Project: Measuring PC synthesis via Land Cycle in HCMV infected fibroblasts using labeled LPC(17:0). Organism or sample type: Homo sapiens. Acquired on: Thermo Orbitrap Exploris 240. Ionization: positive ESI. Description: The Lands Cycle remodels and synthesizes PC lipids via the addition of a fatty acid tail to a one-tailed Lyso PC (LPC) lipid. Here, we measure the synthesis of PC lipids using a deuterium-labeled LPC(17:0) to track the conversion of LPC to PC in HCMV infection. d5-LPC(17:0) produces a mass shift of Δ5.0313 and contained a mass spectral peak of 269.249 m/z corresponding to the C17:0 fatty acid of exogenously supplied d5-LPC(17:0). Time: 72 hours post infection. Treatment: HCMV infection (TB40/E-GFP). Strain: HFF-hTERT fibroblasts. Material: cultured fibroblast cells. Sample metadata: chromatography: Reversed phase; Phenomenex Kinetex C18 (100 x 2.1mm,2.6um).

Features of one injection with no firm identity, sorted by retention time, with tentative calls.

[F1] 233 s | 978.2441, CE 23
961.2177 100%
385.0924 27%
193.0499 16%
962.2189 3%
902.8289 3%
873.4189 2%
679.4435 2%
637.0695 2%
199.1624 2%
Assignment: Neutral losses: NH3 to 961.2177. [M+NH4]+ of C50H40O20, probably O=C1OCCOC(=O)c2ccc(cc2)C(=O)OCCOC(=O)c2ccc(cc2)C(=O)OCCOC(=O)c2ccc(cc2)C(=O)OCCOC(=O)c2ccc(cc2)C(=O)OCCOC(=O)c2ccc1cc2. (p = 0.80).
Ranked candidates for C50H40O20 [M+NH4]+: O=C1OCCOC(=O)c2ccc(cc2)C(=O)OCCOC(=O)c2ccc(cc2)C(=O)OCCOC(=O)c2ccc(cc2)C(=O)OCCOC(=O)c2ccc(cc2)C(=O)OCCOC(=O)c2ccc1cc2: 80% | other: 20%

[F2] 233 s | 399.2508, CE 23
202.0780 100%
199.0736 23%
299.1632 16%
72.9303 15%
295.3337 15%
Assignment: Tentative composition C18H40O7P+. The spectrum may be mixed.

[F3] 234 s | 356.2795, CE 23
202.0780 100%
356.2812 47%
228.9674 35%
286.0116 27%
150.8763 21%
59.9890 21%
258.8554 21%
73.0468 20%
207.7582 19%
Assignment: Likely siloxane background ion. This scan alone may not settle the call. (p = 0.93)

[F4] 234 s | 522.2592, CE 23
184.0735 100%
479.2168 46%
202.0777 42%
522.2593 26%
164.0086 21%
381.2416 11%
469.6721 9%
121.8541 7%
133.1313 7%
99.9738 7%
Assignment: Neutral losses: C2H8NO4P to 381.2416. Tentative composition C25H42NNaO7P+. Class: Glycerophospholipids. This scan alone may not settle the call. (p = 0.81)

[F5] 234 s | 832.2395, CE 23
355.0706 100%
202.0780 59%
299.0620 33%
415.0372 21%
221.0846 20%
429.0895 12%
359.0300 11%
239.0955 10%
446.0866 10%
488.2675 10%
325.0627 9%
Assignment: Likely siloxane background ion. (p = 0.95)

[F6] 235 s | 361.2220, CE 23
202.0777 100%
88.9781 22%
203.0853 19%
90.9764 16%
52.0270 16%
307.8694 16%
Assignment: Tentative composition C18H33O7+. This scan alone may not settle the call. Much of the strong signal is not assigned to this ion.

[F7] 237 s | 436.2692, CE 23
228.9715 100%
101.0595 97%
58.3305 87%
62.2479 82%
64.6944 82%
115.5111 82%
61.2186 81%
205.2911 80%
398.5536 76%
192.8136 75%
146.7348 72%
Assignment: Tentative composition C24H38NO6+. Much of the strong signal is not assigned to this ion.

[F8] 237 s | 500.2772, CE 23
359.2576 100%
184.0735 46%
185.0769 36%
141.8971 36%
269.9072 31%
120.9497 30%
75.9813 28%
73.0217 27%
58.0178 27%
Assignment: Neutral losses: C2H8NO4P to 359.2576. Fragment formulas: 359.2576 C23H35O3+, 184.0735 C5H15NO4P+. Tentative composition C25H43NO7P+.

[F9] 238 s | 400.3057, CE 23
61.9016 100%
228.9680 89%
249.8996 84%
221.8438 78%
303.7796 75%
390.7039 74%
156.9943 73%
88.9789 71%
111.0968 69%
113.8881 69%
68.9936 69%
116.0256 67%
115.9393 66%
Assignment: Tentative composition C22H42NO5+. This scan alone may not settle the call.

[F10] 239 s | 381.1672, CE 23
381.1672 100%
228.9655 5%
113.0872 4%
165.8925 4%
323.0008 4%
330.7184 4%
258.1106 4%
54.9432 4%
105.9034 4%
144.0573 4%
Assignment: Tentative composition C21H26NaO5+. Another ion of the same compound would help confirm this.

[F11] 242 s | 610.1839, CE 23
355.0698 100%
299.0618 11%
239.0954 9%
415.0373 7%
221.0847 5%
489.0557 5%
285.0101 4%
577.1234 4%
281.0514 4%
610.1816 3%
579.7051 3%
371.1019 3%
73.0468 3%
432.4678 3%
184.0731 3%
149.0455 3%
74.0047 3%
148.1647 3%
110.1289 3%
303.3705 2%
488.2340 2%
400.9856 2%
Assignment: Likely siloxane background ion. (p = 0.95)

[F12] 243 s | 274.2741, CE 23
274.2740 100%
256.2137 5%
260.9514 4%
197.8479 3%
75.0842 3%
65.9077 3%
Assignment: Tentative composition C16H36NO2+. This scan alone may not settle the call.

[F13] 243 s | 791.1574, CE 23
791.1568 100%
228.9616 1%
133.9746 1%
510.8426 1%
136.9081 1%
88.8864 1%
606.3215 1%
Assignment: Tentative composition C40H32NaO16+. Another ion of the same compound would help confirm this.

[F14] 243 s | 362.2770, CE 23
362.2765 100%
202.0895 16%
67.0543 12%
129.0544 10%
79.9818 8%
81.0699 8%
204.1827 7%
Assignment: Composition C23H37O3+; not identified further. The selected precursor is its M+1 isotope peak.

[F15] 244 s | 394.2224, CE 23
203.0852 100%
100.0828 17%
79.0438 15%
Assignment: Tentative composition C21H32NO6+. Another ion of the same compound would help confirm this. (p = 0.66)

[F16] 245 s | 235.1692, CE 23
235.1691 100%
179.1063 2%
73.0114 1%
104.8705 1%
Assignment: Neutral losses: C4H8 to 179.1063. Composition C15H23O2+; not identified further. This scan alone may not settle the call.

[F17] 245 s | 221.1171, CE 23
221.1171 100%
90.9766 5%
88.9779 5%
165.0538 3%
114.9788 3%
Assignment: Neutral losses: C4H8 to 165.0538. Tentative composition C13H17O3+. This scan alone may not settle the call.

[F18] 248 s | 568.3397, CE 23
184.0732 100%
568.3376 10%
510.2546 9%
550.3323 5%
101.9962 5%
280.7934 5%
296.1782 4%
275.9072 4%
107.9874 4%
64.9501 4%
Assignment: A weak lead: LPC 22:6, C30H50NO7P, [M+H]+. (p = 0.57)

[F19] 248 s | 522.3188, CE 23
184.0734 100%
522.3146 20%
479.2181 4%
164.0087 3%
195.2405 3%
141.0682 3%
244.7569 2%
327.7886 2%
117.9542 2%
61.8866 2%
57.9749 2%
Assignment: Tentative composition C25H49NO8P+. Class: Glycerophospholipids. (p = 0.68)
